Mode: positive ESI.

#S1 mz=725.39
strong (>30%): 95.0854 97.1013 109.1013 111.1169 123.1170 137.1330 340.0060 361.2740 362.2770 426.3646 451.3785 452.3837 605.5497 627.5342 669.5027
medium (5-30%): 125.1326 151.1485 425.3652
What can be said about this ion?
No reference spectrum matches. No formula scored well. Small ions: 151.1485 C11H19+, 137.1330 C10H17+, 125.1326 C9H17+, 123.1170 C9H15+, 111.1169 C8H15+, 109.1013 C8H13+, 97.1013 C7H13+, 95.0854 C7H11+. RT 68.0 min.

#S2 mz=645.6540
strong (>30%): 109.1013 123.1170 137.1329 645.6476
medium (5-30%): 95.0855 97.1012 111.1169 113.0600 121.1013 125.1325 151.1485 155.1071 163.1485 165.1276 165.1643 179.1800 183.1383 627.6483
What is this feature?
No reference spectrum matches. No formula scored well. Small ions: 165.1643 C12H21+, 163.1485 C12H19+, 155.1071 C9H15O2+, 151.1485 C11H19+, 137.1329 C10H17+, 125.1325 C9H17+, 123.1170 C9H15+, 121.1013 C9H13+, 113.0600 C6H9O2+, 111.1169 C8H15+, 109.1013 C8H13+, 97.1012 C7H13+, 95.0855 C7H11+. RT 68.1 min.

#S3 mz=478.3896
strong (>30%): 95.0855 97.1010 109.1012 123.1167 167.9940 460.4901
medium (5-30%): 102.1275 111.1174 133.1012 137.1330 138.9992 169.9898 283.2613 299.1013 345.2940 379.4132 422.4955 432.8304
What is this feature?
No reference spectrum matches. No formula scored well. Small ions: 137.1330 C10H17+, 133.1012 C10H13+, 123.1167 C9H15+, 111.1174 C8H15+, 109.1012 C8H13+, 102.1275 C6H16N+, 97.1010 C7H13+, 95.0855 C7H11+. RT 68.1 min.

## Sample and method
Organism: Homo sapiens
Instrument: LTQ Orbitrap Velos
Study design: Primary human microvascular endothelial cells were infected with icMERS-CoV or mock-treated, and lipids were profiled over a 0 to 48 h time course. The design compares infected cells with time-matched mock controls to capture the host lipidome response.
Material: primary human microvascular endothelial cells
Extract: MPLEx chloroform phase (lipids)
Treatment: mock infection
Time: 36 h
Method: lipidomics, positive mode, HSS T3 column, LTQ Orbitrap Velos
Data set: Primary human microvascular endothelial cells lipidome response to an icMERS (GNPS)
